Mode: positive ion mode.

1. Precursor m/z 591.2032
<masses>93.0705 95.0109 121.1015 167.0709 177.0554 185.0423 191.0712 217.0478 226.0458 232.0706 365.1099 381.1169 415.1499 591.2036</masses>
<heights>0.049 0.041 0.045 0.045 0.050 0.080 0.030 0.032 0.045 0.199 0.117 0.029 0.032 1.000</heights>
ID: Ion formula probably C27H36NaO13+. A better scan would help confirm this. Eluted at 3.3 min.
Peaks: 93.0705 C7H9+ | 95.0109 C3H4NaO2+ | 121.1015 C9H13+ | 167.0709 C9H11O3+ | 177.0554 C10H9O3+ | 185.0423 C6H10NaO5+ | 191.0712 C11H11O3+ | 217.0478 C10H10NaO4+ | 232.0706 C11H13NaO4+• | 381.1169 C16H22NaO9+ | 591.2036 C27H36NaO13+ (precursor)

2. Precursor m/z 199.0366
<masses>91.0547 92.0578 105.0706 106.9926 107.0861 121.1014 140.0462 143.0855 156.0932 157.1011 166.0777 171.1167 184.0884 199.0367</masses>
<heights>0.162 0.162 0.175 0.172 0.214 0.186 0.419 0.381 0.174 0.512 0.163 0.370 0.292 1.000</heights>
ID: Composition C10H8NaO3+; not identified further. Another ion of the same compound would help confirm this. Eluted at 3.3 min.

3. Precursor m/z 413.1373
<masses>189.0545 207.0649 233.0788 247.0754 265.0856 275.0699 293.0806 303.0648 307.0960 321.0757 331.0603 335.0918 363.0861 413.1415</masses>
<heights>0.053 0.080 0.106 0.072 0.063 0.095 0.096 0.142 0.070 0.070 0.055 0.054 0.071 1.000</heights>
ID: Likely metal adduct ion. Eluted at 3.3 min.

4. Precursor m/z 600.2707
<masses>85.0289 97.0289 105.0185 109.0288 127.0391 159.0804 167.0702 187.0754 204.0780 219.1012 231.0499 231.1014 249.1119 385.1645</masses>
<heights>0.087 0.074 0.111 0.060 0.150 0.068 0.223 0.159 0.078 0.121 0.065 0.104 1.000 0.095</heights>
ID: Fragments with one fitting formula: 127.0391 C6H7O3+, 109.0288 C6H5O2+, 105.0185 C3H5O4+, 97.0289 C5H5O2+, 85.0289 C4H5O2+. Tentative formulas, best first: C34H38N3O7+, score 0.13. Eluted at 3.4 min.

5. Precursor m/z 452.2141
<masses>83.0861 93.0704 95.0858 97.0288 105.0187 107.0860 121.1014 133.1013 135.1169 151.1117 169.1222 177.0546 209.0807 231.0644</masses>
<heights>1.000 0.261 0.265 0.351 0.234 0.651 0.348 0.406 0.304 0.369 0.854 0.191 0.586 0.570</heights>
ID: Fragments with one fitting formula: 169.1222 C10H17O2+, 151.1117 C10H15O+, 135.1169 C10H15+, 133.1013 C10H13+, 121.1014 C9H13+, 107.0860 C8H11+, 105.0187 C3H5O4+, 97.0288 C5H5O2+, 95.0858 C7H11+, 93.0704 C7H9+, 83.0861 C6H11+. Eluted at 3.4 min.

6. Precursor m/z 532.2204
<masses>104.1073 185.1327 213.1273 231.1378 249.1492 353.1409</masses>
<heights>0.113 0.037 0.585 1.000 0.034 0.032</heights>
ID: Ion formula probably C24H38NO10S+. Eluted at 3.4 min.
Peaks: 213.1273 C15H17O+ | 231.1378 C15H19O2+

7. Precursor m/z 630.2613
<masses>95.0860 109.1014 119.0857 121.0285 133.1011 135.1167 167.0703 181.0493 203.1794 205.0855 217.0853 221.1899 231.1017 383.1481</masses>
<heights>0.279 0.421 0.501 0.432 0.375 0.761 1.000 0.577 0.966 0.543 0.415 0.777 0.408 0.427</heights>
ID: Fragments with one fitting formula: 135.1167 C10H15+, 133.1011 C10H13+, 119.0857 C9H11+, 109.1014 C8H13+, 95.0860 C7H11+. Eluted at 3.4 min.

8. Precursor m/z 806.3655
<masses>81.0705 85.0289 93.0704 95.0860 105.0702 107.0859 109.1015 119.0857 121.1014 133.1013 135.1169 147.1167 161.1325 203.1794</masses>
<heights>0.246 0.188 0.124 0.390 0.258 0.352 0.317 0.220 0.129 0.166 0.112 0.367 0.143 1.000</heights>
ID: Fragments with one fitting formula: 161.1325 C12H17+, 147.1167 C11H15+, 135.1169 C10H15+, 133.1013 C10H13+, 121.1014 C9H13+, 119.0857 C9H11+, 109.1015 C8H13+, 107.0859 C8H11+, 105.0702 C8H9+, 95.0860 C7H11+, 93.0704 C7H9+, 85.0289 C4H5O2+, 81.0705 C6H9+. Eluted at 3.5 min.

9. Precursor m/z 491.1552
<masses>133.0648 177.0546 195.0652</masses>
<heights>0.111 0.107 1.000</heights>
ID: Ion formula probably C24H27O11+. Eluted at 3.5 min.
Peaks: 133.0648 C9H9O+ | 177.0546 C10H9O3+ | 195.0652 C10H11O4+

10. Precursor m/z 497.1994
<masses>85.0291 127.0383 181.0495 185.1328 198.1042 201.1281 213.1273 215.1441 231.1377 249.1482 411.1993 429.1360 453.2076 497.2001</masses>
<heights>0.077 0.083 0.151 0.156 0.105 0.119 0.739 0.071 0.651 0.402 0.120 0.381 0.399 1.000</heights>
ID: Ion C24H33O11+, likely [M+H]+ of C24H32O11; structure open. Eluted at 3.5 min.
Peaks: 85.0291 C4H5O2+ | 127.0383 C6H7O3+ | 181.0495 C9H9O4+ | 185.1328 C14H17+ | 198.1042 C14H14O+• | 201.1281 C14H17O+ | 213.1273 C15H17O+ | 215.1441 C15H19O+ | 231.1377 C15H19O2+ | 249.1482 C15H21O3+ | 497.2001 C24H33O11+ (precursor)

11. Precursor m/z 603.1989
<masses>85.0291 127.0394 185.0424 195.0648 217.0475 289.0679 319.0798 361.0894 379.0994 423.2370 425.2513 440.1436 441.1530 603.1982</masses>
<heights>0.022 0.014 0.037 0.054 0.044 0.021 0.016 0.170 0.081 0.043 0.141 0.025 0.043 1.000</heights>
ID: Fragments with one fitting formula: 127.0394 C6H7O3+. Eluted at 3.5 min.

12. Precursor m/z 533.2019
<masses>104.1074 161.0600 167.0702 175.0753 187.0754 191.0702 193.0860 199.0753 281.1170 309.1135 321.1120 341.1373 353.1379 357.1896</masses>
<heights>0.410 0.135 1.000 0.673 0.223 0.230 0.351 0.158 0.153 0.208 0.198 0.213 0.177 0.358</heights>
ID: [M+H-H2O]+ of C27H34O12; a weak lead is COc1cc(C2Oc3c(OC)cc(C=CCO)cc3C2COC2OC(CO)C(O)C(O)C2O)cc(OC)c1O or something close to it. Eluted at 3.5 min.
Peaks: 161.0600 C10H9O2+ | 167.0702 C9H11O3+ | 175.0753 C11H11O2+ | 187.0754 C12H11O2+ | 191.0702 C11H11O3+ | 193.0860 C11H13O3+ | 199.0753 C13H11O2+ | 281.1170 C18H17O3+ | 309.1135 C19H17O4+ | 321.1120 C20H17O4+ | 353.1379 C21H21O5+ loss of C6H12O6

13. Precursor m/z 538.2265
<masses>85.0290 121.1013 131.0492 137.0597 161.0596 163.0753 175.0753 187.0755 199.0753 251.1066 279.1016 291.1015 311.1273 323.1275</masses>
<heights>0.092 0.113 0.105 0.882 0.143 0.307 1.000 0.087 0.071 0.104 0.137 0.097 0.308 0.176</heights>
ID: [M+NH4]+ of C26H32O11; a weak lead is COc1cc(C2Oc3c(OC)cc(C=CCO)cc3C2COC2OC(CO)C(O)C(O)C2O)ccc1O or something close to it. Likely class: 2-arylbenzofuran flavonoids. Eluted at 3.5 min.
Peaks: 85.0290 C4H5O2+ | 121.1013 C9H13+ | 131.0492 C9H7O+ | 137.0597 C8H9O2+ | 161.0596 C10H9O2+ | 163.0753 C10H11O2+ | 175.0753 C11H11O2+ | 187.0755 C12H11O2+ | 199.0753 C13H11O2+ | 251.1066 C17H15O2+ | 279.1016 C18H15O3+ | 291.1015 C19H15O3+ | 311.1273 C19H19O4+
Candidates for C26H32O11 [M+NH4]+, with the chance of each: Dehydrodiconiferyl alcohol 4-O-beta-D-glucopyranoside, COc1cc(C2Oc3c(OC)cc(C=CCO)cc3C2CO)ccc1OC1OC(CO)C(O)C(O)C1O (30%) | COc1cc(C2Oc3c(OC)cc(C=CCO)cc3C2COC2OC(CO)C(O)C(O)C2O)ccc1O (5%) | COc1cc(C2Oc3c(OC)cc(C=CCOC4OC(CO)C(O)C(O)C4O)cc3C2CO)ccc1O (5%) | none of these (60%)

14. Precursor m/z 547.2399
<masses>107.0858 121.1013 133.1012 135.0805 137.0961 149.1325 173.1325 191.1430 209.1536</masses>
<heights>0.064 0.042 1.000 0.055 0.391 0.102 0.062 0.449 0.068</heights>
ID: Ion formula probably C25H39O13+. Likely class: Fatty Acyls. Eluted at 3.5 min.
Peaks: 107.0858 C8H11+ | 121.1013 C9H13+ | 133.1012 C10H13+ | 135.0805 C9H11O+ | 137.0961 C9H13O+ | 149.1325 C11H17+ | 173.1325 C13H17+ | 191.1430 C13H19O+ | 209.1536 C13H21O2+

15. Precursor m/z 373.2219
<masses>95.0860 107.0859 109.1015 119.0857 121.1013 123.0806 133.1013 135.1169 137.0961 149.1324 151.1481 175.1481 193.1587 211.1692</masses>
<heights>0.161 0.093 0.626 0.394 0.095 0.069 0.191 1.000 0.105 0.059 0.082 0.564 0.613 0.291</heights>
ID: Ion C19H33O7+, likely [M+H]+ of C19H32O7; structure open. Likely class: Fatty Acyls. Eluted at 3.5 min.
Peaks: 95.0860 C7H11+ | 107.0859 C8H11+ | 109.1015 C8H13+ | 119.0857 C9H11+ | 121.1013 C9H13+ | 123.0806 C8H11O+ | 133.1013 C10H13+ | 135.1169 C10H15+ | 137.0961 C9H13O+ | 149.1324 C11H17+ | 151.1481 C11H19+ | 175.1481 C13H19+ loss of C6H14O7 | 193.1587 C13H21O+ loss of C6H12O6 | 211.1692 C13H23O2+ loss of C6H10O5
Candidates for C19H32O7 [M+H]+, with the chance of each: CC1=CC(=O)CC(C)(C)C1CCC(C)OC1OC(CO)C(O)C(O)C1O (12%) | none of these (88%)

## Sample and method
Species: Stachytarpheta cayennensis
MS platform: Q Exactive
Preparation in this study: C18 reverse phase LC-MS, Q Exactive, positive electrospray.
Latitude and longitude as deposited: 21.62 N, 158.02 W
Extract: methanol-water (4:1)
Method: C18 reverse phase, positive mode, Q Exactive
Material: plant
Data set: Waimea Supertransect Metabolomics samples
